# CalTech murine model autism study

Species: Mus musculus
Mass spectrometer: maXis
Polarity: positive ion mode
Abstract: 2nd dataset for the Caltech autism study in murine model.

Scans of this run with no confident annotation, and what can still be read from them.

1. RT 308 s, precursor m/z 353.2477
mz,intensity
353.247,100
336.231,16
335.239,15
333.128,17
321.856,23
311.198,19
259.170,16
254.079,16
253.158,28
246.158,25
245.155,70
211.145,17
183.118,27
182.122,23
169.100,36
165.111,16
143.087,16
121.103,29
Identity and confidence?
Tentative composition C24H33O2+. Some main peaks are unassigned, so the spectrum may be mixed.

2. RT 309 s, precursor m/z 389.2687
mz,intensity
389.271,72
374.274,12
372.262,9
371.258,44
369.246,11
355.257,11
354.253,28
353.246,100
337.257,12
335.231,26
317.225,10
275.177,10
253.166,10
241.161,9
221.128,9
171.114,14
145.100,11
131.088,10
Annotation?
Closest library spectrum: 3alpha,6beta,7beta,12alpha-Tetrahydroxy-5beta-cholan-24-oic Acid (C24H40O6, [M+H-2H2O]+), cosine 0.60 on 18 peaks; too weak to name it. Tentative formulas, best first: C24H37O4+ 0.85. If C24H37O4+: peaks explained: 371.258 C24H35O3+, 353.246 C24H33O2+, 317.225 C24H29+. Precursor loses H2O to 371.258, 2 H2O to 353.246.

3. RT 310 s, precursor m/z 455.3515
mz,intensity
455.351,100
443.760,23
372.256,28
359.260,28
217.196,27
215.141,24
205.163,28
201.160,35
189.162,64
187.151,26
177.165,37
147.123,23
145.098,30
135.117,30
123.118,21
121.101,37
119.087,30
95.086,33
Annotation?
Ion formula C30H47O3+; adduct and structure open.

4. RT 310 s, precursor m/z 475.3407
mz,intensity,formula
475.343,12,precursor
473.314,6,
458.336,10,
457.331,44,C29H45O4+
439.323,21,
235.171,6,
203.175,6,
189.164,23,C14H21+
178.166,21,
177.163,100,C13H21+
175.147,7,C13H19+
173.132,7,C13H17+
163.146,5,
146.104,6,
145.102,8,
133.103,11,
131.088,13,
119.085,16,C9H11+
What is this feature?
Tentative composition C29H47O5+. A better scan would help confirm this. (p = 0.81)

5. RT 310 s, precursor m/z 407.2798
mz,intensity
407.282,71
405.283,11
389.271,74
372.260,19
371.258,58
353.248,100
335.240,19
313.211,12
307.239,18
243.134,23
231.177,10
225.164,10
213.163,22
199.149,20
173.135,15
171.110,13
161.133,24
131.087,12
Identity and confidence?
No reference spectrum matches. No formula scored well. Precursor loses 2 H2O to 371.258, 3 H2O to 353.248.

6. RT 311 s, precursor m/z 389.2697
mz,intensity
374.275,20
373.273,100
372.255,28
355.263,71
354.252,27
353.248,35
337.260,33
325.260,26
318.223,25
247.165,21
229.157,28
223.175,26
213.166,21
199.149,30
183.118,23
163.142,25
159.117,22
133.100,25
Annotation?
Tentative composition C24H37O4+. A better scan would help confirm this. Some main peaks are unassigned, so the spectrum may be mixed.

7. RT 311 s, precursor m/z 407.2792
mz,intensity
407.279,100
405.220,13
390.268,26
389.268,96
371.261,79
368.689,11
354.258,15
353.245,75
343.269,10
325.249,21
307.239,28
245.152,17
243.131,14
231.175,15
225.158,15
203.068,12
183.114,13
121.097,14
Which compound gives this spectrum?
Ion C24H39O5+, likely [M+H]+ of C24H38O5; structure open.

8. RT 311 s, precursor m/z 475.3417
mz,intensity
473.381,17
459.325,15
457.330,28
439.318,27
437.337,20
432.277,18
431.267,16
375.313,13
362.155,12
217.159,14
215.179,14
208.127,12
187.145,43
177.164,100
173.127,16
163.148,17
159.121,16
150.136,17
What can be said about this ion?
Ion formula C29H47O5+; adduct and structure open. Some main peaks are unassigned, so the spectrum may be mixed.

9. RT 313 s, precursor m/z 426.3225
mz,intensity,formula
391.285,62,C24H39O4+
374.280,30,
373.274,100,C24H37O3+
371.254,11,
356.264,11,
355.262,84,C24H35O2+
319.244,9,
247.170,11,
241.204,11,
227.139,14,
210.112,9,C11H16NO3+
189.092,9,C12H13O2+
177.131,10,
173.134,22,
160.119,13,
133.098,14,
133.063,14,
81.034,10,C5H5O+
Best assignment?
Tentative composition C24H44NO5+. Class: Steroids and steroid derivatives. (p = 0.90).
Chance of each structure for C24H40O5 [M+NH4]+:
  cholic acid, CC(CCC(=O)O)C1CCC2C3C(O)CC4CC(O)CCC4(C)C3CC(O)C12C (0.22)
  1,3,12-Trihydroxycholan-24-oic acid, CC(CCC(=O)O)C1CCC2C3CCC4CC(O)CC(O)C4(C)C3CC(O)C12C (0.07)
  1beta,3alpha,7alpha-Trihydroxy-5beta-cholan-24-oic Acid, CC(CCC(=O)O)C1CCC2C3C(O)CC4CC(O)CC(O)C4(C)C3CCC12C (0.03)
  not listed (0.68)

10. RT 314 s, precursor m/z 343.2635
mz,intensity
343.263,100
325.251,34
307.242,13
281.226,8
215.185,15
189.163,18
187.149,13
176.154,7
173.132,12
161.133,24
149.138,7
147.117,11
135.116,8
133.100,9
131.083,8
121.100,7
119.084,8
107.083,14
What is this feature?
Ion formula C23H35O2+; adduct and structure open.

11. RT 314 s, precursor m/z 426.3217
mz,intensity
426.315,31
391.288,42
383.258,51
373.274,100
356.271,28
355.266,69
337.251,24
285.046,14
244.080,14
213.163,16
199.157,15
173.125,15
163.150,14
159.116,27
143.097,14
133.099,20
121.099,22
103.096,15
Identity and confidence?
[M+NH4]+ of C24H40O5; best candidate, uncertain: Muricholic acid, CC(CCC(=O)O)C1CCC2C3C(O)C(O)C4CC(O)CCC4(C)C3CCC12C.

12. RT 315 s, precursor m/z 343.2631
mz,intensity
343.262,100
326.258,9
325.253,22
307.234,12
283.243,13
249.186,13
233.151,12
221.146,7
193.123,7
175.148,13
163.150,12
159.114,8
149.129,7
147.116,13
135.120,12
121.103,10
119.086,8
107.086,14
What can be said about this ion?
Ion formula C23H35O2+; adduct and structure open.

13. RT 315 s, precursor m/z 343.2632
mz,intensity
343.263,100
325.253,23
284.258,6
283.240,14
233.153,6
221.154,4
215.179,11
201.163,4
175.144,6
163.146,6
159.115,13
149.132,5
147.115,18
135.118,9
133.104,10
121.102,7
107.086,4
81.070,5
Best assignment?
Ion formula C23H35O2+; adduct and structure open.

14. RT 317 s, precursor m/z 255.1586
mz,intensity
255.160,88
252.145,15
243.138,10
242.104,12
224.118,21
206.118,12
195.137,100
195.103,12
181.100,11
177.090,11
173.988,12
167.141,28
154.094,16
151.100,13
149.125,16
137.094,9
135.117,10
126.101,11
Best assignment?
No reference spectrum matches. No formula scored well. Precursor loses C2H4O2 to 195.137.

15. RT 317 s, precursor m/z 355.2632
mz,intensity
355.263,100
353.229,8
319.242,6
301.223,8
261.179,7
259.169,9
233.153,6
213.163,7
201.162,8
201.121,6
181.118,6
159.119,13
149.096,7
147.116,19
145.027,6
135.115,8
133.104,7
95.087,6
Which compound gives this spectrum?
Ion formula C24H35O2+; adduct and structure open. May be an in-source fragment.
